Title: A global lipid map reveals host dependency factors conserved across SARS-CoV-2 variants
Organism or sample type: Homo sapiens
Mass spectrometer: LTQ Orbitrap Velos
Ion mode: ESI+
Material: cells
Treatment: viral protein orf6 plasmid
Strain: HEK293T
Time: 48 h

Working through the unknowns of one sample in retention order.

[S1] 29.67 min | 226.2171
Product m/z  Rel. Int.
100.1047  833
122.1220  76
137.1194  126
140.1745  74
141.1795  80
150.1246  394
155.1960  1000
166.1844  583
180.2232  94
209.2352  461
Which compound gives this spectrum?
Best ion formula, uncertain: C14H28NO+. This scan alone may not settle the call. Some main peaks are unassigned, so the spectrum may be mixed.

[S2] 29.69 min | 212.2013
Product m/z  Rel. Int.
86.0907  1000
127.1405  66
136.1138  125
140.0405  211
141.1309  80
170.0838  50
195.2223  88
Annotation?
Best ion formula, uncertain: C13H26NO+. This scan alone may not settle the call. Some main peaks are unassigned, so the spectrum may be mixed.

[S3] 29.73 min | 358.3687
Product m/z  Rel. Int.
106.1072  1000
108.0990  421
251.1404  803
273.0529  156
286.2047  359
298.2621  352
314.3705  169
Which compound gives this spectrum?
Best ion formula, uncertain: C22H48NO2+.

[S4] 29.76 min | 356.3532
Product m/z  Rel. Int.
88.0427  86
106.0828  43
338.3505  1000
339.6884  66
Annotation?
Best ion formula, uncertain: C22H46NO2+. Some main peaks are unassigned, so the spectrum may be mixed.

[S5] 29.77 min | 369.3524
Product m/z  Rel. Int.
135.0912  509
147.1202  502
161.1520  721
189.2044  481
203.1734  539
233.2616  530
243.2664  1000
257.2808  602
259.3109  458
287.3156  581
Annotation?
Composition C27H45+; not identified further. This scan alone may not settle the call. Some main peaks are unassigned, so the spectrum may be mixed.

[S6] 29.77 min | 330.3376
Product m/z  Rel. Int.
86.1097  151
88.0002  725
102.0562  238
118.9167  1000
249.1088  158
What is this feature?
Best ion formula, uncertain: C20H44NO2+.

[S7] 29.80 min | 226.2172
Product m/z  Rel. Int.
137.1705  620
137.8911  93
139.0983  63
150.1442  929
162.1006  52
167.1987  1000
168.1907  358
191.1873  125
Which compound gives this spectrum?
Best ion formula, uncertain: C14H28NO+. This scan alone may not settle the call. Some main peaks are unassigned, so the spectrum may be mixed.

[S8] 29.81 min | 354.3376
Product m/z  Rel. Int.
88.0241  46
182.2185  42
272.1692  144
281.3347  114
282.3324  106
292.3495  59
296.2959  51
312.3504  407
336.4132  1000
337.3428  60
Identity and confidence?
Best ion formula, uncertain: C22H44NO2+. Some main peaks are unassigned, so the spectrum may be mixed.

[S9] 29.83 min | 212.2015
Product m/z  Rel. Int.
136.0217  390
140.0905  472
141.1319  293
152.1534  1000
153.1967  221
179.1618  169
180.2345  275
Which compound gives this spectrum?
Best ion formula, uncertain: C13H26NO+. Some main peaks are unassigned, so the spectrum may be mixed.

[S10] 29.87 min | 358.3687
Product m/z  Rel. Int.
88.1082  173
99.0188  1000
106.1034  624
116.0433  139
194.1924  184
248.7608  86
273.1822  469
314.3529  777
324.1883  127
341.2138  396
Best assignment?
Best ion formula, uncertain: C22H48NO2+. Some main peaks are unassigned, so the spectrum may be mixed.

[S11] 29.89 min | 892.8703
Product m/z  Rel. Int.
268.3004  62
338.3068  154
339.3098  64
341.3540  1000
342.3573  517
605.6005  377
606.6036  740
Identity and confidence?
Best ion formula, uncertain: C57H114NO5+. This scan alone may not settle the call. Some main peaks are unassigned, so the spectrum may be mixed.

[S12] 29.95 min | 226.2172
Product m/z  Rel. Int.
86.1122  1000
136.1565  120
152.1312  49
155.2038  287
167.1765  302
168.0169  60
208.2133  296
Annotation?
Best ion formula, uncertain: C14H28NO+. This scan alone may not settle the call. Some main peaks are unassigned, so the spectrum may be mixed.

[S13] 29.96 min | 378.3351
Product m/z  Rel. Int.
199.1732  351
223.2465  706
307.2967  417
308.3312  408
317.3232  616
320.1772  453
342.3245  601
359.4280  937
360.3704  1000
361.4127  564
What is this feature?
Composition C22H45NNaO2+; not identified further. This ion alone may not settle the call. Some main peaks are unassigned, so the spectrum may be mixed.

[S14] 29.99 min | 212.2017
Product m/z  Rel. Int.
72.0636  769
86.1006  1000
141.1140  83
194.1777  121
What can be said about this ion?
Best ion formula, uncertain: C13H26NO+. This scan alone may not settle the call. Some main peaks are unassigned, so the spectrum may be mixed.

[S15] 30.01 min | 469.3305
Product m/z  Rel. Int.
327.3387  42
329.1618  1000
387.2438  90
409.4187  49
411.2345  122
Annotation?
Best ion formula, uncertain: C28H46NaO4+. This scan alone may not settle the call. Some main peaks are unassigned, so the spectrum may be mixed.

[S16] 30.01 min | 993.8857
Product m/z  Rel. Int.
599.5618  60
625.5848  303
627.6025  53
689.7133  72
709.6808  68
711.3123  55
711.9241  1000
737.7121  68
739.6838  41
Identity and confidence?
Composition C63H118NaO6+; not identified further. This scan alone may not settle the call.

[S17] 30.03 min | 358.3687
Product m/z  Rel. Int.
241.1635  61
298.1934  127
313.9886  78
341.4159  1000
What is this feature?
Best ion formula, uncertain: C22H48NO2+.

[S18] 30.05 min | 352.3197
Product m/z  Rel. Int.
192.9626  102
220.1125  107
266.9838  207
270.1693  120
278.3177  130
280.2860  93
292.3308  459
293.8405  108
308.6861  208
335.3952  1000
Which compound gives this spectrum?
Best ion formula, uncertain: C20H43NNaO2+. This ion alone may not settle the call. Some main peaks are unassigned, so the spectrum may be mixed.

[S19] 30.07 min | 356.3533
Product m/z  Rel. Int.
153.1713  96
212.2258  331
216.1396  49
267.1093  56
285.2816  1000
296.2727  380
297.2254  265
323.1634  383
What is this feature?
Composition C22H46NO2+; not identified further.

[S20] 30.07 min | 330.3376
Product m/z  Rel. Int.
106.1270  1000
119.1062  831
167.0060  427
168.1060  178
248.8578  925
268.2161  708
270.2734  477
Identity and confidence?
Best ion formula, uncertain: C20H44NO2+. Some main peaks are unassigned, so the spectrum may be mixed.

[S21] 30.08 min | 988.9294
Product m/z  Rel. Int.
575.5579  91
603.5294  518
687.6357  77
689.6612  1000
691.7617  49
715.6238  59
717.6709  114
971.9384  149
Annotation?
Composition C63H122NO6+; not identified further.

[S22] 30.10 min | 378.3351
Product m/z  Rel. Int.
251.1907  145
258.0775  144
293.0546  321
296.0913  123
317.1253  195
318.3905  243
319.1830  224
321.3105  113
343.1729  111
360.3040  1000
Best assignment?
Best ion formula, uncertain: C22H45NNaO2+. This ion alone may not settle the call. Some main peaks are unassigned, so the spectrum may be mixed.

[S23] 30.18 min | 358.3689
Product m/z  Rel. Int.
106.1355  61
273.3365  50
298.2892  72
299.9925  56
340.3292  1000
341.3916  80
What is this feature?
Best ion formula, uncertain: C22H48NO2+. This scan alone may not settle the call.

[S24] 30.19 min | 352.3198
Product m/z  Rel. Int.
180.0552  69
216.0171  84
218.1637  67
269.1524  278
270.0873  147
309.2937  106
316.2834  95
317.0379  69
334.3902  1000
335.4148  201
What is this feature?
Composition C20H43NNaO2+; not identified further. This ion alone may not settle the call. Some main peaks are unassigned, so the spectrum may be mixed.

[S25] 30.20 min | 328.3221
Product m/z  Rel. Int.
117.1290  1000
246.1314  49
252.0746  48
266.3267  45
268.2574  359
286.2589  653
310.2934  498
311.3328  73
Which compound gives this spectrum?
Composition C20H42NO2+; not identified further. Some main peaks are unassigned, so the spectrum may be mixed.

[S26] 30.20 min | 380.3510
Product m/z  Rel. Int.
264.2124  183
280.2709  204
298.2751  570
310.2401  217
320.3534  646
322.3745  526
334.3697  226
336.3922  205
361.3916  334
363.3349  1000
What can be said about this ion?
Best ion formula, uncertain: C22H47NNaO2+. This ion alone may not settle the call.

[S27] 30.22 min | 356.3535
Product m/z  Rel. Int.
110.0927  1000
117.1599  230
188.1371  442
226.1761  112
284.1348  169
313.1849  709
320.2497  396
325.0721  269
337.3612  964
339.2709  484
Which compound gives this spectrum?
Composition C22H46NO2+; not identified further. Some main peaks are unassigned, so the spectrum may be mixed.

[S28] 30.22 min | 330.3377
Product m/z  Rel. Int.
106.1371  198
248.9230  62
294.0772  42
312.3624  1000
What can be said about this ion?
Best ion formula, uncertain: C20H44NO2+. Some main peaks are unassigned, so the spectrum may be mixed.

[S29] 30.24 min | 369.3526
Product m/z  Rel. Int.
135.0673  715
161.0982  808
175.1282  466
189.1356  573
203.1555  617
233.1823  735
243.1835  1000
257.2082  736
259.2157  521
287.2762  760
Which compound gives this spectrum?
Composition C27H45+; not identified further. This scan alone may not settle the call. Some main peaks are unassigned, so the spectrum may be mixed.

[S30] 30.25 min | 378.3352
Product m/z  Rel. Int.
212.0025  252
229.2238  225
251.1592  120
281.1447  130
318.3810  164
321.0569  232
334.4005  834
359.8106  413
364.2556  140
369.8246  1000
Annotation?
Composition C22H45NNaO2+; not identified further. This ion alone may not settle the call. Some main peaks are unassigned, so the spectrum may be mixed.

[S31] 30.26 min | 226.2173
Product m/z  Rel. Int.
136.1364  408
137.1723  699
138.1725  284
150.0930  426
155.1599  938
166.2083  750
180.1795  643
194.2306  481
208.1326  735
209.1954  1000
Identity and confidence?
Best ion formula, uncertain: C14H28NO+. This scan alone may not settle the call. Some main peaks are unassigned, so the spectrum may be mixed.

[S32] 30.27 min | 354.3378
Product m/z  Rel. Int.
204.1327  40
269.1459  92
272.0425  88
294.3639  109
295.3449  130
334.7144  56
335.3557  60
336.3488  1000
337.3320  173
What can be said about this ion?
Best ion formula, uncertain: C22H44NO2+. Some main peaks are unassigned, so the spectrum may be mixed.

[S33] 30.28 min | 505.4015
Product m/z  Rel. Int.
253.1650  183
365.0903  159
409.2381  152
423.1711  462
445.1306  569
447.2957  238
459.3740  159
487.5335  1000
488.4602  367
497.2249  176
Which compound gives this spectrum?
Best ion formula, uncertain: C30H53N2O4+. This scan alone may not settle the call. Some main peaks are unassigned, so the spectrum may be mixed.

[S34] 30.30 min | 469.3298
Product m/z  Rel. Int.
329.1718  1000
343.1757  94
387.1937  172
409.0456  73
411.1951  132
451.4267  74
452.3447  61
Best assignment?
Best ion formula, uncertain: C28H46NaO4+. This scan alone may not settle the call.
